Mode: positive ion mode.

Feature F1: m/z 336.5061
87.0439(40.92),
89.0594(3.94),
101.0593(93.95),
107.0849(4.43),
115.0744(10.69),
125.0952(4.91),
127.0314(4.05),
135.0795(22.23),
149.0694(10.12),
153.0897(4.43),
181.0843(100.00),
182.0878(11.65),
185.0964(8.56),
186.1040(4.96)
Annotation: Small ions: 135.0795 C9H11O+, 101.0593 C5H9O2+, 87.0439 C4H7O2+. tR 9.7 min.

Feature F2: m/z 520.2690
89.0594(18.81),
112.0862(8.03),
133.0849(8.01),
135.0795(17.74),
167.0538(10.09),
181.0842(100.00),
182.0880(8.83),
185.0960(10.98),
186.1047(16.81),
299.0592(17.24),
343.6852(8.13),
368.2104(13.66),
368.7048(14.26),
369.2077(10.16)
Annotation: Small ions: 135.0795 C9H11O+, 112.0862 C5H10N3+, 89.0594 C4H9O2+. tR 9.7 min.

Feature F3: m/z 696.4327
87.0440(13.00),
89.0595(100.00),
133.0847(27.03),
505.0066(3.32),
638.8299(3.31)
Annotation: Fragment formulas: 133.0847 C6H13O3+, 89.0595 C4H9O2+, 87.0440 C4H7O2+. [M+NH4]+ of C30H62O16; probably HO-PEG15-OH, OCCOCCOCCOCCOCCOCCOCCOCCOCCOCCOCCOCCOCCOCCOCCO or a near isomer. Class: Organooxygen compounds. tR 9.7 min.
Chance of each structure for C30H62O16 [M+NH4]+: 0.44 HO-PEG15-OH, OCCOCCOCCOCCOCCOCCOCCOCCOCCOCCOCCOCCOCCOCCOCCO; 0.56 none of these

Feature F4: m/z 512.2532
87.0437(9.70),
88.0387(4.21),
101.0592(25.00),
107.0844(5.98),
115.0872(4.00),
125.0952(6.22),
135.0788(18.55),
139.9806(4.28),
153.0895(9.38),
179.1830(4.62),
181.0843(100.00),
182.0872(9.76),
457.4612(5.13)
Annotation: Small ions: 107.0844 C8H11+, 101.0592 C5H9O2+, 87.0437 C4H7O2+. tR 9.7 min.

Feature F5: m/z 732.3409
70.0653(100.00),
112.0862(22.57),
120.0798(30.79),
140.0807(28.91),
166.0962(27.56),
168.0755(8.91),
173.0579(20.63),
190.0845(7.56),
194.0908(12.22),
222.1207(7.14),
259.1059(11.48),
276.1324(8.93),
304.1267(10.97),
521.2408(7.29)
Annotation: Fragments: 120.0798 C8H10N+, 70.0653 C4H8N+. Tentatively cyclotheonamide A, N=C(N)NCCCC1NC(=O)C2CCCN2C(=O)C(NC=O)CNC(=O)C=CC(Cc2ccc(O)cc2)NC(=O)C(Cc2ccccc2)NC(=O)C1=O or a related isomer (C36H45N9O8, [M+H]+). Class: Carboxylic acids and derivatives. tR 10.0 min.
Chance of each structure for C36H45N9O8 [M+H]+: 0.24 cyclotheonamide A, N=C(N)NCCCC1NC(=O)C2CCCN2C(=O)C(NC=O)CNC(=O)C=CC(Cc2ccc(O)cc2)NC(=O)C(Cc2ccccc2)NC(=O)C1=O; 0.05 N=C(N)N1CCCC2NC(=O)C3CCCN3C(=O)C(NC=O)CNC(=O)C=CC(Cc3ccc(O)cc3)NC(=O)C(Cc3ccccc3)NC(=O)C21O; 0.03 NC1=NC(=O)C2(O)C(NC(=O)C3CCCN3C(=O)C(CNC(=O)CC3NC(Cc4ccccc4)C(=O)NC3Cc3ccc(O)cc3)NC=O)CCCN12; 0.03 NC1=NC(=O)C2(O)C(NC(=O)C3CCCN3C(=O)C(CNC(=O)C=CC(Cc3ccc(O)cc3)NC(=O)C(N)Cc3ccccc3)NC=O)CCCN12; 0.65 none of these

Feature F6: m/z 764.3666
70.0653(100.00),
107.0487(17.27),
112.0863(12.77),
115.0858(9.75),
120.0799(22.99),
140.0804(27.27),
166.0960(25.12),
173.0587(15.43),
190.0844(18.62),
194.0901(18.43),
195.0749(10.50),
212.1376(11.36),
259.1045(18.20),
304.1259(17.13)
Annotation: Main product ions: 190.0844 C11H12NO2+, 166.0960 C8H12N3O+, 140.0804 C6H10N3O+, 120.0799 C8H10N+, 107.0487 C7H7O+, 70.0653 C4H8N+. C37H50N9O9+; most likely C37H49N9O9 as [M+H]+. No structure assigned. tR 10.0 min.

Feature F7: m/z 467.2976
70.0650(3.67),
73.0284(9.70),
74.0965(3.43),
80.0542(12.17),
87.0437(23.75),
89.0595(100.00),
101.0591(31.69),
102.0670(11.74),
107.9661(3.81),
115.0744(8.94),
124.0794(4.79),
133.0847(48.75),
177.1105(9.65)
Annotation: Small ions: 101.0591 C5H9O2+, 89.0595 C4H9O2+, 87.0437 C4H7O2+, 73.0284 C3H5O2+. tR 10.0 min.

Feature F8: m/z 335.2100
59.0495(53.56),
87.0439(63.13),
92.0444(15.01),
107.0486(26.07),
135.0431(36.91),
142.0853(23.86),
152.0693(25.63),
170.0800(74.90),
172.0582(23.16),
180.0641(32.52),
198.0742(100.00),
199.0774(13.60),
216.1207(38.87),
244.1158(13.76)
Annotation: Small ions: 142.0853 C7H12NO2+, 107.0486 C7H7O+, 87.0439 C4H7O2+, 59.0495 C3H7O+. tR 10.1 min.

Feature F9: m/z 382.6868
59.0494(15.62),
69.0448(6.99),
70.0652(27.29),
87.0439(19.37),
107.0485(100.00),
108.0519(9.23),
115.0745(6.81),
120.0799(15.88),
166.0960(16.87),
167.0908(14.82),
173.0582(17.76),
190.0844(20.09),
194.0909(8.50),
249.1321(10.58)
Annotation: Small ions: 166.0960 C8H12N3O+, 120.0799 C8H10N+, 115.0745 C6H11O2+, 107.0485 C7H7O+, 87.0439 C4H7O2+, 70.0652 C4H8N+, 69.0448 C3H5N2+, 59.0494 C3H7O+. tR 10.1 min.

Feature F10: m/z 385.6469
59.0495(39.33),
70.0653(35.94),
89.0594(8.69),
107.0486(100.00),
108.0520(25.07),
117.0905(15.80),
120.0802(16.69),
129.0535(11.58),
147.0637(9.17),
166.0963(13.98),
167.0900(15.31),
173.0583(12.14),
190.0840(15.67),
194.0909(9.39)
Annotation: Small ions: 166.0963 C8H12N3O+, 120.0802 C8H10N+, 117.0905 C6H13O2+, 107.0486 C7H7O+, 89.0594 C4H9O2+, 70.0653 C4H8N+, 59.0495 C3H7O+. tR 10.1 min.

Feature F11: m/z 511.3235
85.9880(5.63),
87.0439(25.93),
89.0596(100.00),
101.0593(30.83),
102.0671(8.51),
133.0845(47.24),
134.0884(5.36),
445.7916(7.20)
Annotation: Small ions: 101.0593 C5H9O2+, 89.0596 C4H9O2+, 87.0439 C4H7O2+. Formula candidates: C28H47O8+, score 0.34. tR 10.1 min.

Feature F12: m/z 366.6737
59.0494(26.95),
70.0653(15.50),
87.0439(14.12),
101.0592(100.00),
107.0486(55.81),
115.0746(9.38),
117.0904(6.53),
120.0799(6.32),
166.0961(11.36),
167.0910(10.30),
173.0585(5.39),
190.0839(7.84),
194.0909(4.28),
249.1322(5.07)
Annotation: Small ions: 166.0961 C8H12N3O+, 117.0904 C6H13O2+, 115.0746 C6H11O2+, 107.0486 C7H7O+, 101.0592 C5H9O2+, 87.0439 C4H7O2+, 70.0653 C4H8N+, 59.0494 C3H7O+. tR 10.1 min.

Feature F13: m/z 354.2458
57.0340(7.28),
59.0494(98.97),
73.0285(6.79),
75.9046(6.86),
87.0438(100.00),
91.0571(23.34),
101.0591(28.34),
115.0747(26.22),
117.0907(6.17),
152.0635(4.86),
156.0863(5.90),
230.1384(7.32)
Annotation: Assigned ions: 115.0747 C6H11O2+, 101.0591 C5H9O2+, 87.0438 C4H7O2+, 59.0494 C3H7O+. C16H36NO7+; most likely C16H32O7 as [M+NH4]+. No structure assigned. tR 10.4 min.

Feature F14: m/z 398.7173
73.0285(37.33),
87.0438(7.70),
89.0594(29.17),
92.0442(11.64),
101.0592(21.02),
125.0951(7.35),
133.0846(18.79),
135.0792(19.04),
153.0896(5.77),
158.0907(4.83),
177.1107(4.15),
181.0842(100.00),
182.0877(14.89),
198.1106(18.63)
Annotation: Small ions: 101.0592 C5H9O2+, 89.0594 C4H9O2+, 87.0438 C4H7O2+, 73.0285 C3H5O2+. tR 10.6 min.

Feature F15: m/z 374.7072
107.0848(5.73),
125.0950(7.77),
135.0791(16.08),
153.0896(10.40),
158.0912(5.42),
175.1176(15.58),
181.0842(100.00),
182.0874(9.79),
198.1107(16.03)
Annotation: Small ions: 158.0912 C6H12N3O2+, 107.0848 C8H11+. tR 10.7 min.

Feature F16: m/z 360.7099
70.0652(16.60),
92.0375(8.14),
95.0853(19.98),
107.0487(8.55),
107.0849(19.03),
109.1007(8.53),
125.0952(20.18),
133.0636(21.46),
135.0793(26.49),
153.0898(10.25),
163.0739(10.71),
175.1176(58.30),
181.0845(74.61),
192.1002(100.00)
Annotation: Small ions: 125.0952 C8H13O+, 109.1007 C8H13+, 107.0849 C8H11+, 107.0487 C7H7O+, 95.0853 C7H11+, 70.0652 C4H8N+. tR 10.7 min.

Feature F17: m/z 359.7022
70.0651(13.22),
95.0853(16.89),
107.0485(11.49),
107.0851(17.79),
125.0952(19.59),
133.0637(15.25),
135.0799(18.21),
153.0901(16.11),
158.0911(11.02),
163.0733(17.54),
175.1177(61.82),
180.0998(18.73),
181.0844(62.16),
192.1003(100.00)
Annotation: Small ions: 158.0911 C6H12N3O2+, 135.0799 C9H11O+, 125.0952 C8H13O+, 107.0851 C8H11+, 107.0485 C7H7O+, 95.0853 C7H11+, 70.0651 C4H8N+. tR 10.8 min.

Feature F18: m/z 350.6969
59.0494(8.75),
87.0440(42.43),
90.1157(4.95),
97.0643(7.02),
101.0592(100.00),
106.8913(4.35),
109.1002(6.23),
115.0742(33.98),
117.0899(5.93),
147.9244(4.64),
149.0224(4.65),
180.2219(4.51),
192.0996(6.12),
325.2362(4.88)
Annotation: Small ions: 109.1002 C8H13+, 101.0592 C5H9O2+, 97.0643 C6H9O+, 87.0440 C4H7O2+, 59.0494 C3H7O+. tR 10.8 min.

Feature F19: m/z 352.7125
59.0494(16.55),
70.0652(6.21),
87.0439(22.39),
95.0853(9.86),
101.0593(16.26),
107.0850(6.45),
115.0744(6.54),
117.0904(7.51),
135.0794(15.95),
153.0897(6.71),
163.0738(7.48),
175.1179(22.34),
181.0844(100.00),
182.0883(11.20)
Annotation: Small ions: 117.0904 C6H13O2+, 107.0850 C8H11+, 101.0593 C5H9O2+, 95.0853 C7H11+, 87.0439 C4H7O2+, 70.0652 C4H8N+, 59.0494 C3H7O+. tR 10.9 min.

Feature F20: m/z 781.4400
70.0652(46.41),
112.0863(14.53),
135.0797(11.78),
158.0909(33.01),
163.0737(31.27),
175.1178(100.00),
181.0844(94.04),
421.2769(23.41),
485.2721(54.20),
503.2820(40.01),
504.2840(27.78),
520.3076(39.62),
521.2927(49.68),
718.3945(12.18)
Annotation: Small ions: 158.0909 C6H12N3O2+, 135.0797 C9H11O+, 112.0863 C5H10N3+, 70.0652 C4H8N+. tR 10.9 min.

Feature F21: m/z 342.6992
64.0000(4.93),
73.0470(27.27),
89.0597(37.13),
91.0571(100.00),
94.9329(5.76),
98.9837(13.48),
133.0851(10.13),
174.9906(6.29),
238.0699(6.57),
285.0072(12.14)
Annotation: Small ions: 133.0851 C6H13O3+, 89.0597 C4H9O2+. tR 11.1 min.

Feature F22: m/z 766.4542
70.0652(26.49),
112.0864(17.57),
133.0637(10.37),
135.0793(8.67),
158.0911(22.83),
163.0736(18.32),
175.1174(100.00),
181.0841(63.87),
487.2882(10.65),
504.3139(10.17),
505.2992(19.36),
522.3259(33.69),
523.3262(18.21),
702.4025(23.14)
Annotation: Small ions: 158.0911 C6H12N3O2+, 70.0652 C4H8N+. tR 11.2 min.

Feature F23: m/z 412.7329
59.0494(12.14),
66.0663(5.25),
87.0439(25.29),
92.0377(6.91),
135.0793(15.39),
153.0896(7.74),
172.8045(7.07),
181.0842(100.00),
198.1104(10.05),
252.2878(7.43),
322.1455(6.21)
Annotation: Small ions: 87.0439 C4H7O2+, 59.0494 C3H7O+. tR 11.2 min.

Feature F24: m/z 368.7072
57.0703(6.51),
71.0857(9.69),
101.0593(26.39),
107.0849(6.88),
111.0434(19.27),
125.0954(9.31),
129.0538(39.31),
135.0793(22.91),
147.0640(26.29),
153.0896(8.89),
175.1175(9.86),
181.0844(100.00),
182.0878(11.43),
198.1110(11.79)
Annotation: Small ions: 129.0538 C6H9O3+, 125.0954 C8H13O+, 111.0434 C6H7O2+, 107.0849 C8H11+, 101.0593 C5H9O2+, 71.0857 C5H11+, 57.0703 C4H9+. tR 11.3 min.

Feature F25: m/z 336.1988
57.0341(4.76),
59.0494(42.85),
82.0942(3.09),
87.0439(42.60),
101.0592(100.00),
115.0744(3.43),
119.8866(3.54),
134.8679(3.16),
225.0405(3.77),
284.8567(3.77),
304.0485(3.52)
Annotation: Formula candidates: C15H30NO7+, score 0.77. Assuming C15H30NO7+: fragments: 101.0592 C5H9O2+, 87.0439 C4H7O2+, 59.0494 C3H7O+, 57.0341 C3H5O+. tR 11.5 min.

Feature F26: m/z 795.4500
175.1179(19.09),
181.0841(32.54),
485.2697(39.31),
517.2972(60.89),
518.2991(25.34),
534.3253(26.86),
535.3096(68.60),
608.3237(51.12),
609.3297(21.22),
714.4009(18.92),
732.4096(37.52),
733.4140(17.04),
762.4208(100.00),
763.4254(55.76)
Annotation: Neutral losses: CH4O to 763.4254. tR 11.6 min.

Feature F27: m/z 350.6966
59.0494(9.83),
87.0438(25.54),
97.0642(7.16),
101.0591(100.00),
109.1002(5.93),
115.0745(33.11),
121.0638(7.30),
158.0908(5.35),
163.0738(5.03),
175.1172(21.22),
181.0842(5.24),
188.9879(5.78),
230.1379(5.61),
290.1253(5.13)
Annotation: Small ions: 109.1002 C8H13+, 101.0591 C5H9O2+, 97.0642 C6H9O+, 87.0438 C4H7O2+, 59.0494 C3H7O+. tR 11.6 min.

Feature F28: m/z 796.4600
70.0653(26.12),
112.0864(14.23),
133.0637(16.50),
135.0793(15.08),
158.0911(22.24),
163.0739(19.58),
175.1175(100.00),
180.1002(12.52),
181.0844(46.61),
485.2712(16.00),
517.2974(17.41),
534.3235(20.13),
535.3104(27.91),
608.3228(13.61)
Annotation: Small ions: 158.0911 C6H12N3O2+, 70.0653 C4H8N+. tR 11.6 min.

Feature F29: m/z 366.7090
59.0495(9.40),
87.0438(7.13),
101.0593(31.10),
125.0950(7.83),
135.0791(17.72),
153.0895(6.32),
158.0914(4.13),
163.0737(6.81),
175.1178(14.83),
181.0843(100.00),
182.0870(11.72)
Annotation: Small ions: 101.0593 C5H9O2+, 87.0438 C4H7O2+, 59.0495 C3H7O+. tR 11.7 min.

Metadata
Sample origin: Theonella swinhoei
Acquired on: Q Exactive
Material: whole sponge
Strain: yellow chemotype
Study: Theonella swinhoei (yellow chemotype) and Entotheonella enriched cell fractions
